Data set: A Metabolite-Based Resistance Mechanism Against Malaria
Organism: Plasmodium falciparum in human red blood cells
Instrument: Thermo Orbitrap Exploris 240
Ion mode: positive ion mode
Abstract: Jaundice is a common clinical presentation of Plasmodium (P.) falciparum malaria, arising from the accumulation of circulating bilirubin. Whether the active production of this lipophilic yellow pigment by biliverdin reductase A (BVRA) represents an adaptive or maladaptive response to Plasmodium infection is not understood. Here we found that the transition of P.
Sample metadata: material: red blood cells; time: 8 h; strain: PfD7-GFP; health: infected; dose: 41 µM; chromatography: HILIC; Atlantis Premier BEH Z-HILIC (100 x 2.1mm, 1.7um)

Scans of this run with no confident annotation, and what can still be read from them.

{"Spectrum": "S1", "CollisionEnergy": 50, "RtS": 459, "Precursor": 74.0599, "mz_values": [46.065, 56.049, 74.060], "intensity_values": [100, 10, 14], "label": ["C2H8N+", "C3H6N+", "C3H8NO+ precursor"]}
-> Tentatively Dimethylformamide, CN(C)C=O (C3H7NO, [M+H]+). Estimated probability 0.53. The spectrum may be mixed.
Chance of each structure for C3H7NO [M+H]+: Dimethylformamide, CN(C)C=O: 0.53 | N-Methylacetamide, CNC(C)=O: 0.13 | Aminoacetone, CC(=O)CN: 0.04 | Propanamide, CCC(N)=O: 0.03 | something else: 0.27

{"Spectrum": "S2", "ChargeState": "1+", "CollisionEnergy": 50, "RtS": 459, "Precursor": 268.1038, "mz_values": [73.987, 136.062], "intensity_values": [17, 100], "label": ["CNO3+", "C5H6N5+"]}
-> The ion is C10H14N5O4+. A better scan would help confirm this. Estimated probability 0.93.
Chance of each structure for C10H13N5O4 [M+H]+: 2-(hydroxymethyl)-5-(2-imino-1H-purin-9-yl)oxolane-3,4-diol, N=c1nc2c(c[nH]1)ncn2C1OC(CO)C(O)C1O: 0.13 | Adenosine, Nc1ncnc2c1ncn2C1OC(CO)C(O)C1O: 0.05 | 2-(6-aminopurin-9-yl)oxane-3,4,5-triol, Nc1ncnc2c1ncn2C1OCC(O)C(O)C1O: 0.05 | something else: 0.77

{"Spectrum": "S3", "CollisionEnergy": 50, "RtS": 460, "Precursor": 74.0963, "mz_values": [46.065, 46.910, 56.049, 57.070, 74.096], "intensity_values": [9, 1, 1, 1, 100], "label": ["C2H8N+", "", "", "C4H9+", "C4H12N+ precursor"]}
-> The ion is C4H12N+. Estimated probability 1.00.

{"Spectrum": "S4", "CollisionEnergy": 50, "RtS": 460, "Precursor": 83.0602, "mz_values": [42.034, 42.836, 83.060], "intensity_values": [100, 4, 8], "label": ["C2H4N+", "", "C4H7N2+ precursor"]}
-> The ion is C4H7N2+. A better scan would help confirm this. Estimated probability 0.98.

{"Spectrum": "S5", "ChargeState": "1+", "CollisionEnergy": 50, "RtS": 460, "Precursor": 192.1227, "mz_values": [59.049, 60.081, 87.045, 102.092, 105.055, 192.123], "intensity_values": [15, 41, 18, 18, 20, 100], "label": ["C3H7O+", "C3H10N+", "C4H7O2+", "C5H12NO+", "C4H9O3+", "C8H18NO4+ precursor"]}
-> C8H18NO4+; most likely C8H17NO4 as [M+H]+. No structure assigned. Estimated probability 0.85.
Chance of each structure for C8H18NO4 [M]+: (3-carboxy-1,1-dihydroxy-2-methylpropyl)-trimethylazanium, CC(CC(=O)O)C(O)(O)[N+](C)(C)C: 0.10 | something else: 0.90

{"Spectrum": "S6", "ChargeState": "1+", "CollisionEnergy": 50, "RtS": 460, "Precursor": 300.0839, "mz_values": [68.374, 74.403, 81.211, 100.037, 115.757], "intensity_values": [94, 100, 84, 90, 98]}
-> The ion is C11H19KNO6+. This ion alone may not settle the call. Some main peaks are unassigned, so the spectrum may be mixed.

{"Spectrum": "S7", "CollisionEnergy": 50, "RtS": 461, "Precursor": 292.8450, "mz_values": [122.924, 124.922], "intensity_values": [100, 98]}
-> Reads as inorganic or metal-containing ion. A better scan would help confirm this. Estimated probability 0.78.

{"Spectrum": "S8", "CollisionEnergy": 50, "RtS": 461, "Precursor": 116.0704, "mz_values": [70.065, 116.071], "intensity_values": [100, 31], "label": ["C4H8N+", "C5H10NO2+ precursor"]}
-> C5H10NO2+; most likely C5H9NO2 as [M+H]+. No structure assigned. A better scan would help confirm this. Estimated probability 0.78.
Chance of each structure for C5H9NO2 [M+H]+: Proline, O=C(O)C1CCCN1: 0.33 | something else: 0.67
